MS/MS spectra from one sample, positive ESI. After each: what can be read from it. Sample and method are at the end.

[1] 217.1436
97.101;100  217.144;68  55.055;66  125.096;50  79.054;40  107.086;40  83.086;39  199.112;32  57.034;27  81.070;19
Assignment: Tentatively the lipid MG 8:0;O (C11H22O5, [M+H-H2O]+). It comes off at 155 s.
Assigned peaks: 55.055 = C4H7+; 57.034 = C3H5O+; 79.054 = C6H7+; 81.070 = C6H9+; 83.086 = C6H11+; 97.101 = C7H13+; 107.086 = C8H11+; 125.096 = C8H13O+; 217.144 = precursor

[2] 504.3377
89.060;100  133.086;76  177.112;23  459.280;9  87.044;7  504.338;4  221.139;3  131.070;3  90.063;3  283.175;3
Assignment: [M+NH4]+ of C22H46O11; best candidate, uncertain: CCOCCOCCOCCOCCOCCOCCOCCOCCOCCOCCO. Likely class: Organooxygen compounds. It comes off at 165 s.
Assigned peaks: 87.044 = C4H7O2+; 89.060 = C4H9O2+; 133.086 = C6H13O3+; 177.112 = C8H17O4+; 459.280 = C20H43O11+; 504.338 = precursor
Candidates for C22H46O11 [M+NH4]+, with the chance of each: CCOCCOCCOCCOCCOCCOCCOCCOCCOCCOCCO 0.64; OCCOCCOCCOCCOCCCCOCCOCCOCCOCCOCCO 0.03; none of these 0.33

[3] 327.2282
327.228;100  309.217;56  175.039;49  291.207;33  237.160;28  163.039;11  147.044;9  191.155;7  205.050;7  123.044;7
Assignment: Precursor loses H2O to 309.217, 2 H2O to 291.207. By mass alone: 123.044 C7H7O2+. No formula scored well. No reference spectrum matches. It comes off at 166 s.

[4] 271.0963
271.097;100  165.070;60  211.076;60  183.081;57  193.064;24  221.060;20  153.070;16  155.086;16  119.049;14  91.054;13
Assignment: Tentatively COc1cc(C=Cc2ccc(O)c(C=O)c2)ccc1O or a related isomer (C16H14O4, [M+H]+). Likely class: Stilbenes. It comes off at 158 s.
Assigned peaks: 91.054 = C7H7+; 119.049 = C8H7O+; 153.070 = C12H9+; 155.086 = C12H11+; 165.070 = C13H9+; 183.081 = C13H11O+; 193.064 = C14H9O+; 211.076 = C14H11O2+; 221.060 = C15H9O2+; 271.097 = precursor
Candidates for C16H14O4 [M+H]+, with the chance of each: COc1cc(C=Cc2ccc(O)c(C=O)c2)ccc1O 0.12; COc1cc(C=Cc2ccc(O)cc2)cc(C=O)c1O (in silico) 0.05; none of these 0.83

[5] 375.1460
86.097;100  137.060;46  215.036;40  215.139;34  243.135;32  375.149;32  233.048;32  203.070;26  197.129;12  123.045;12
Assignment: By mass alone: 137.060 C8H9O2+, 123.045 C7H7O2+, 86.097 C5H12N+. Commonly read as 86.097 (leucine or isoleucine immonium), though other structures fit. Candidate ion formulas, none certain: C19H24N2O4P+ 0.09. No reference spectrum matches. It comes off at 167 s.

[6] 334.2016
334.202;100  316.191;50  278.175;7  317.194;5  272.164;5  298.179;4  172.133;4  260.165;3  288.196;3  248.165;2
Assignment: [M+H]+ of C19H27NO4; best candidate, uncertain: Drotebanol, COc1ccc2c(c1OC)C13CCN(C)C(C2)C1(O)CCC(O)C3. It comes off at 166 s.
Assigned peaks: 172.133 = C9H18NO2+; 248.165 = C15H22NO2+; 260.165 = C16H22NO2+; 278.175 = C16H24NO3+; 288.196 = C18H26NO2+; 316.191 = C19H26NO3+; 334.202 = precursor
Candidates for C19H27NO4 [M+H]+, with the chance of each: Drotebanol, COc1ccc2c(c1OC)C13CCN(C)C(C2)C1(O)CCC(O)C3 0.58; Methiosetin, CC(O)C1C(=O)C(=C(O)C2C(C)C=CC3CCCCC32)C(=O)N1C 0.08; none of these 0.34

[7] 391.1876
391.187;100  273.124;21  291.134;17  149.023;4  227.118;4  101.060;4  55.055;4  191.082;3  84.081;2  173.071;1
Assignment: By mass alone: 101.060 C5H9O2+, 84.081 C5H10N+, 55.055 C4H7+. Candidate ion formulas, none certain: C20H27N2O6+ 0.11. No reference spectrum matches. It comes off at 159 s.

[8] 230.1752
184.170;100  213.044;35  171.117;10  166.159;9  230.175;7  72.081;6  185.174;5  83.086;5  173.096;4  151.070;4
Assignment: Likely formula C12H23NO3 ([M+H]+, ion C12H24NO3+). It comes off at 163 s.
Assigned peaks: 72.081 = C4H10N+; 83.086 = C6H11+; 166.159 = C11H20N+; 184.170 = C11H22NO+; 230.175 = precursor

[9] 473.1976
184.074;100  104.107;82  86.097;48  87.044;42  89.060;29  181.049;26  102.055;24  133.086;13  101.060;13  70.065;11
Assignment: By mass alone: 104.107 C5H14NO+, 102.055 C4H8NO2+, 101.060 C5H9O2+, 89.060 C4H9O2+, 87.044 C4H7O2+, 86.097 C5H12N+, 70.065 C4H8N+. Commonly read as 104.107 (choline), 89.060 (polyethylene glycol unit), though other structures fit. No formula scored well. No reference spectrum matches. It comes off at 161 s.

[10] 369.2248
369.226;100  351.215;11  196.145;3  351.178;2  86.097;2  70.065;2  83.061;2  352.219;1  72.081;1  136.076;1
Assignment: Precursor loses H2O to 351.215. Candidate ion formulas, none certain: C16H29N6O4+ 0.77. If right, neutral C16H28N6O4, [M+H]+. Under C16H29N6O4+: assigned ions: 351.215 C16H27N6O3+, 196.145 C10H18N3O+, 136.076 C8H10NO+, 86.097 C5H12N+, 83.061 C4H7N2+, 72.081 C4H10N+, 70.065 C4H8N+. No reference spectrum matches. It comes off at 158 s.

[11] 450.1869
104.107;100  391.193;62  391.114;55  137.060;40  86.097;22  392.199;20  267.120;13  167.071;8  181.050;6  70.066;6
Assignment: Likely the lipid LPC 9:1;O2 (C17H34NO9P, [M+Na]+). It comes off at 161 s.
Assigned peaks: 70.066 = C4H8N+; 86.097 = C5H12N+; 104.107 = C5H14NO+; 137.060 = C8H9O2+; 167.071 = C9H11O3+; 181.050 = C9H9O4+; 267.120 = C12H20NaO5+; 391.114 = C14H25NaO9P+

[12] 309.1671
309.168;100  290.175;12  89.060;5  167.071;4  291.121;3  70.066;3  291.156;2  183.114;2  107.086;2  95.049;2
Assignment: Precursor loses H2O to 291.156. By mass alone: 107.086 C8H11+, 95.049 C6H7O+, 89.060 C4H9O2+, 70.066 C4H8N+. Commonly read as 89.060 (polyethylene glycol unit), 70.066 (proline immonium), though other structures fit. No formula scored well. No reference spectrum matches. It comes off at 165 s.

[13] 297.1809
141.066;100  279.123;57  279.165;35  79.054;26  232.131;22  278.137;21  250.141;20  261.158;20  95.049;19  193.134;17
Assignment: Ion formula probably C15H25N2O4+. It comes off at 152 s.
Assigned peaks: 79.054 = C6H7+; 95.049 = C6H7O+; 141.066 = C6H9N2O2+; 193.134 = C11H17N2O+

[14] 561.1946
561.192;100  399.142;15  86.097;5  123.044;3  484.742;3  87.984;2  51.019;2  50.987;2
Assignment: Precursor loses C6H10O5 to 399.142. By mass alone: 123.044 C7H7O2+, 86.097 C5H12N+. Commonly read as 86.097 (leucine or isoleucine immonium), though other structures fit. No formula scored well. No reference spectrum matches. It comes off at 152 s.

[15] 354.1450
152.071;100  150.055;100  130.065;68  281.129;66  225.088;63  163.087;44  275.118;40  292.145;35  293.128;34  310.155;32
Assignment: Likely formula C19H19N3O4 ([M+H]+, ion C19H20N3O4+). It comes off at 155 s.
Assigned peaks: 130.065 = C9H8N+; 150.055 = C8H8NO2+; 152.071 = C8H10NO2+; 163.087 = C9H11N2O+; 225.088 = C10H13N2O4+; 275.118 = C18H15N2O+; 281.129 = C17H17N2O2+; 292.145 = C18H18N3O+; 293.128 = C18H17N2O2+; 310.155 = C18H20N3O2+
Candidates for C19H19N3O4 [M+H]+, with the chance of each: Cc1ncc(CO)c(C2NC(C(=O)O)Cc3c2[nH]c2ccccc32)c1O 0.46; Cc1ncc(CO)c(C=NC(Cc2c[nH]c3ccccc23)C(=O)O)c1O 0.09; O=C(O)C1=CC(=CC=NC(Cc2c[nH]c3ccccc23)C(=O)O)CCN1 0.03; none of these 0.42

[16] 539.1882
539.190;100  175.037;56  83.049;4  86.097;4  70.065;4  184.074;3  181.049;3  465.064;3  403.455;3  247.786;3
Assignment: By mass alone: 86.097 C5H12N+, 83.049 C5H7O+, 70.065 C4H8N+. No formula scored well. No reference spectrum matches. It comes off at 163 s.

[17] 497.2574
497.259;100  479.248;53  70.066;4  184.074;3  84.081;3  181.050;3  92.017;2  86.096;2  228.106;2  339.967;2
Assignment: Tentatively OCCOCCOCCOCCOCCOOCCOCCOCCOCCOCCO or a related isomer (C20H42O12, [M+Na]+). Likely class: Organooxygen compounds. Another ion of the same compound would help confirm this. It comes off at 159 s.
Assigned peaks: 181.050 = C9H9O4+; 479.248 = C20H40NaO11+; 497.259 = precursor

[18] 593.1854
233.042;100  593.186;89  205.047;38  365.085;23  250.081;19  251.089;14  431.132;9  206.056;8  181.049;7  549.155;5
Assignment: Likely formula C26H34O14 ([M+Na]+, ion C26H34NaO14+). It comes off at 160 s.
Assigned peaks: 181.049 = C9H9O4+; 205.047 = C9H10NaO4+; 233.042 = C10H10NaO5+; 250.081 = C11H15NaO5+•; 251.089 = C11H16NaO5+; 365.085 = C15H18NaO9+; 431.132 = C20H24NaO9+; 593.186 = precursor

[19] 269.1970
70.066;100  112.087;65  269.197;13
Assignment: Ion formula probably C13H25N4O2+. It comes off at 154 s.
Assigned peaks: 70.066 = C4H8N+; 112.087 = C5H10N3+; 269.197 = precursor

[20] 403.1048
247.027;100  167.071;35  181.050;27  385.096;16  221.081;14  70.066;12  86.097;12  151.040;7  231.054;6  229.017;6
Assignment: Precursor loses H2O to 385.096. By mass alone: 86.097 C5H12N+, 70.066 C4H8N+. Candidate ion formulas, none certain: C20H20ClN2O5+ 0.27; C11H24N4O8PS+ 0.14. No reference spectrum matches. It comes off at 164 s.

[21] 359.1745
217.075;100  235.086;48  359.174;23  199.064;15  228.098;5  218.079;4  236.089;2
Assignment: Reads as metal adduct ion. It comes off at 166 s.

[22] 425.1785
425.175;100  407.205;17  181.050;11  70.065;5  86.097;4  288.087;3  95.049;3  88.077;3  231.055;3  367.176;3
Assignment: By mass alone: 95.049 C6H7O+, 86.097 C5H12N+, 70.065 C4H8N+. Commonly read as 86.097 (leucine or isoleucine immonium), 70.065 (proline immonium), though other structures fit. No formula scored well. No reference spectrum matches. It comes off at 164 s.

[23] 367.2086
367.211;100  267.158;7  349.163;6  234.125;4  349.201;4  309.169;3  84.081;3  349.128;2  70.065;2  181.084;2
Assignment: By mass alone: 84.081 C5H10N+, 70.065 C4H8N+. Commonly read as 84.081 (lysine or pipecolate immonium), 70.065 (proline immonium), though other structures fit. No formula scored well. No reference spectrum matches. It comes off at 163 s.

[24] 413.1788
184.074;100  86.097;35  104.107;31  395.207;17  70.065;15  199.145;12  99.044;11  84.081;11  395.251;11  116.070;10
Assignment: By mass alone: 116.070 C5H10NO2+, 104.107 C5H14NO+, 99.044 C5H7O2+, 86.097 C5H12N+, 84.081 C5H10N+, 70.065 C4H8N+. Commonly read as 104.107 (choline), though other structures fit. No formula scored well. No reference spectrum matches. It comes off at 151 s.

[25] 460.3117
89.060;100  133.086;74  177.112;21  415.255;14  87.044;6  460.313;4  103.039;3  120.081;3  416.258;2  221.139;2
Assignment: [M+NH4]+ of C20H42O10; best candidate, uncertain: PEG-10EO, CCOCCOCCOCCOCCOCCOCCOCCOCCOCCO. Likely class: Organooxygen compounds. It comes off at 158 s.
Assigned peaks: 87.044 = C4H7O2+; 89.060 = C4H9O2+; 133.086 = C6H13O3+; 177.112 = C8H17O4+; 415.255 = C18H39O10+; 460.313 = precursor
Candidates for C20H42O10 [M+NH4]+, with the chance of each: PEG-10EO, CCOCCOCCOCCOCCOCCOCCOCCOCCOCCO 0.55; none of these 0.45

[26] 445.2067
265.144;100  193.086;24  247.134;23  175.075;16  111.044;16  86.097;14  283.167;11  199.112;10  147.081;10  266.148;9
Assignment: Precursor loses C6H12O6 to 265.144. By mass alone: 111.044 C6H7O2+, 86.097 C5H12N+. No formula scored well. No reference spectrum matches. It comes off at 154 s.

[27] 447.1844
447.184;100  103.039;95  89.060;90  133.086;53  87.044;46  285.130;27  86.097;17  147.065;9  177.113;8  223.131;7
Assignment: By mass alone: 133.086 C6H13O3+, 103.039 C4H7O3+, 89.060 C4H9O2+, 87.044 C4H7O2+, 86.097 C5H12N+. Commonly read as 133.086 (polyethylene glycol unit), 89.060 (polyethylene glycol unit), 86.097 (leucine or isoleucine immonium), though other structures fit. No formula scored well. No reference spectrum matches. It comes off at 157 s.

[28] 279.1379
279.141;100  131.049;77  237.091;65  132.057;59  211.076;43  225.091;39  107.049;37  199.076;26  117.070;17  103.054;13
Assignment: Precursor loses C3H6 to 237.091, C5H8 to 211.076. Candidate ion formulas, none certain: C19H19O2+ 0.88. Under C19H19O2+: main product ions: 237.091 C16H13O2+, 225.091 C15H13O2+, 211.076 C14H11O2+, 199.076 C13H11O2+, 131.049 C9H7O+, 117.070 C9H9+, 107.049 C7H7O+, 103.054 C8H7+. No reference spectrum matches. It comes off at 161 s.

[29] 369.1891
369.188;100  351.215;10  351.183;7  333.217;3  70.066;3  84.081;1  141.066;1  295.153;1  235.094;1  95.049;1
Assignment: By mass alone: 141.066 C6H9N2O2+, 95.049 C6H7O+, 84.081 C5H10N+, 70.066 C4H8N+. Commonly read as 70.066 (proline immonium), though other structures fit. No formula scored well. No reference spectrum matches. It comes off at 160 s.

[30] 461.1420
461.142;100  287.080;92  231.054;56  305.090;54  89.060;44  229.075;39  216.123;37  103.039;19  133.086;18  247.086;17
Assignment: By mass alone: 133.086 C6H13O3+, 103.039 C4H7O3+, 89.060 C4H9O2+. Commonly read as 133.086 (polyethylene glycol unit), 89.060 (polyethylene glycol unit), though other structures fit. No formula scored well. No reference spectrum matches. It comes off at 162 s.

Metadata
Species: Homo sapiens
Mass spectrometer: Q Exactive
Study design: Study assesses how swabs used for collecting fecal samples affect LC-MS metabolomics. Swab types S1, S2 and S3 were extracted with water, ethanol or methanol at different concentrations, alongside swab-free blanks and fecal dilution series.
Extract: 50% methanol
Method: C18 RP-UHPLC Q Exactive positive
Material: feces
Swab type: S3
Title: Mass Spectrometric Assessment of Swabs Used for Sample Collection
